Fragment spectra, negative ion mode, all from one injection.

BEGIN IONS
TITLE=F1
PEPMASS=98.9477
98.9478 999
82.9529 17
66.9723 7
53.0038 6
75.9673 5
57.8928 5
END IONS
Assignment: Reads as inorganic or metal-containing ion. The spectrum may be mixed. Retention 28 s. Energy setting: 35.

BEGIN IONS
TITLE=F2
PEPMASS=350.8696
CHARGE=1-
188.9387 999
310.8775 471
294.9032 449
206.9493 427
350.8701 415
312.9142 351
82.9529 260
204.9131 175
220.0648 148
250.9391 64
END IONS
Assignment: Reads as inorganic or metal-containing ion. Retention 43 s. Energy setting: 35.

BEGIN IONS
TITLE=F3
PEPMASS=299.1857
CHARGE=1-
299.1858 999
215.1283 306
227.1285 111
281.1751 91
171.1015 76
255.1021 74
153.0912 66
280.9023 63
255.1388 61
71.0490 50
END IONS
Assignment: Composition C16H27O5-; not identified further. Retention 114 s. Energy setting: 35.

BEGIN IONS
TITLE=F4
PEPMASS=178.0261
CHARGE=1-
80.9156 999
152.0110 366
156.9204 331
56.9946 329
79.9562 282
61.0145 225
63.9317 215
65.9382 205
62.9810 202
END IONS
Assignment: Reads as inorganic or metal-containing ion. Retention 208 s. Energy setting: 35.

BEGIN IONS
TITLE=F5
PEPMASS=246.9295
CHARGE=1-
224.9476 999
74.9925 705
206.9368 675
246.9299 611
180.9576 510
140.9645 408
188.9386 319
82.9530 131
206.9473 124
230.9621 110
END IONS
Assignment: Reads as inorganic or metal-containing ion. Retention 310 s. Energy setting: 35.

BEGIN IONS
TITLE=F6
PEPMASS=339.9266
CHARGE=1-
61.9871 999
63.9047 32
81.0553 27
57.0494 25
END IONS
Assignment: Reads as inorganic or metal-containing ion. Retention 331 s. Energy setting: 35.

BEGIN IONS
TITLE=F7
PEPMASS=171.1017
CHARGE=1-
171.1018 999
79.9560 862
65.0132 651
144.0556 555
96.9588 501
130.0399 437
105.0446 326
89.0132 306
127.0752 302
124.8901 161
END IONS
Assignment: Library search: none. No formula scored well. The spectrum may be mixed. Retention 378 s. Energy setting: 35.

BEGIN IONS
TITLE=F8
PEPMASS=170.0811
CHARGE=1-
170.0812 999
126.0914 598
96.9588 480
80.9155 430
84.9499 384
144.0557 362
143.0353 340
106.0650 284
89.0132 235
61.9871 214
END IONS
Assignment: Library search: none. No formula scored well. Precursor loses CO2 to 126.0914, CH2O2 + H2O to 106.0650. Retention 443 s. Energy setting: 35.

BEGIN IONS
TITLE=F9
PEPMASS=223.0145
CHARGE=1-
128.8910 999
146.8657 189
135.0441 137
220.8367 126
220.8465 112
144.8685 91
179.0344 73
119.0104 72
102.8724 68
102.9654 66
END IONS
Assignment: Reads as inorganic or metal-containing ion. Retention 637 s. Energy setting: 35.

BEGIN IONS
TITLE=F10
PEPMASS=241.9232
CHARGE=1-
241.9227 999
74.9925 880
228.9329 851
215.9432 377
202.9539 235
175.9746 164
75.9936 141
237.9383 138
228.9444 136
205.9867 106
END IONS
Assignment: Reads as inorganic or metal-containing ion. Retention 721 s. Energy setting: 35.

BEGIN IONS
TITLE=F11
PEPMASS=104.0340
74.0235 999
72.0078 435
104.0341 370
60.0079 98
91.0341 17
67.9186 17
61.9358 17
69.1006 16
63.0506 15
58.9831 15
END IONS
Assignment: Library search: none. No formula scored well. Precursor loses CH2O to 74.0235, CH4O to 72.0078. The spectrum may be mixed. Retention 737 s. Energy setting: 35.

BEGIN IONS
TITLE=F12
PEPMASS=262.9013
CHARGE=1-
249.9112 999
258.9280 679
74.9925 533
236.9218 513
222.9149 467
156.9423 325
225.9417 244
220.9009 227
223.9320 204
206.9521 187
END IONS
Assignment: Reads as inorganic or metal-containing ion. The spectrum may be mixed. Retention 785 s. Energy setting: 35.

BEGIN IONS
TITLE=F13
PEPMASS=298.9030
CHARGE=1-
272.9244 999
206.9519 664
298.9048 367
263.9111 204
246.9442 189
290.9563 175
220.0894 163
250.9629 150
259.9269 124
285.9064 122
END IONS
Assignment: Reads as inorganic or metal-containing ion. Retention 795 s. Energy setting: 35.

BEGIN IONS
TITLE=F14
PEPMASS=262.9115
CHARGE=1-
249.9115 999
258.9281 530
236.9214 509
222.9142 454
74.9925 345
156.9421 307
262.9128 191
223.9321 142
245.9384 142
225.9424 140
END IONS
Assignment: Reads as inorganic or metal-containing ion. Retention 804 s. Energy setting: 35.

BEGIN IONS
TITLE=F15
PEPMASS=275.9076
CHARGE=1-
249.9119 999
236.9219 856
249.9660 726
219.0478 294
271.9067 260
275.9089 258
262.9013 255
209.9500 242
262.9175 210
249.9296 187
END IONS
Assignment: Reads as inorganic or metal-containing ion. Retention 819 s. Energy setting: 35.

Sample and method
MS platform: Q Exactive
Run details: treatment: 13C7,15N-labelled homarine; time: 6 hours; setting: Puget Sound seawater, 8 m depth, summer; dose: 90 nM; material: marine particulate matter on filter; method: HILIC negative mode DDA; latitude and longitude as deposited: 48.15 N, 123.01 W
Study: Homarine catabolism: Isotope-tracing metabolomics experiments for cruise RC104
